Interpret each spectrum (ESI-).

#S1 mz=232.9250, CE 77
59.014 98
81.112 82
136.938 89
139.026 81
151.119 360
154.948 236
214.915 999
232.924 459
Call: Reads as inorganic or metal-containing ion. Retention time: 14.9 min.

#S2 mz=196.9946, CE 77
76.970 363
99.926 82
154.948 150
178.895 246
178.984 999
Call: Reads as inorganic or metal-containing ion. Retention time: 14.9 min.

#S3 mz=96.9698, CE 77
76.971 71
78.959 999 CClO2- loss of H2O
79.958 103
96.969 287 CH2ClO3- (precursor)
Call: Tentative composition CH2ClO3-. A better scan would help confirm this. Retention time: 14.9 min.
Possible structures for CH3ClO3 [M-H]- (probability): chloromethanetriol, OC(O)(O)Cl, p=30%; none of these, p=70%

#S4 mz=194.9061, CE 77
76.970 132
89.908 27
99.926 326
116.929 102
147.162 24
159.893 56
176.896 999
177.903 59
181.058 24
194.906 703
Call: Reads as inorganic or metal-containing ion. Retention time: 14.9 min.

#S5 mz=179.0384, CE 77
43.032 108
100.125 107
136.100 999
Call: Tentative composition C6H11O4S-. This ion alone may not settle the call. Some main peaks are unassigned, so the spectrum may be mixed. The spectrum may be mixed. Retention time: 14.8 min.

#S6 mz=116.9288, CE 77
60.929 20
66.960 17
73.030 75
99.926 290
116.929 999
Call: Reads as inorganic or metal-containing ion. Retention time: 14.9 min.

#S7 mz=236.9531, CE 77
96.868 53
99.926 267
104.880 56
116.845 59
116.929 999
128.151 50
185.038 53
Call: Reads as inorganic or metal-containing ion. A better scan would help confirm this. Retention time: 14.8 min.

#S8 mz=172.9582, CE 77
44.940 31
76.970 336 CHO2S- loss of CH4O3S
131.083 86
136.937 50 C2HO3S2- loss of 2 H2O
154.948 999 C2H3O4S2- loss of H2O
172.959 41 C2H5O5S2- (precursor)
Call: Tentative composition C2H5O5S2-. A better scan would help confirm this. Retention time: 14.8 min.

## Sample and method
Sample origin: Escherichia coli
MS platform: Thermo Orbitrap Exploris 240
Material: bacterial cell pellet
Strain: clinical isolate
Dose: 4x MIC
Time: 2 h
Project: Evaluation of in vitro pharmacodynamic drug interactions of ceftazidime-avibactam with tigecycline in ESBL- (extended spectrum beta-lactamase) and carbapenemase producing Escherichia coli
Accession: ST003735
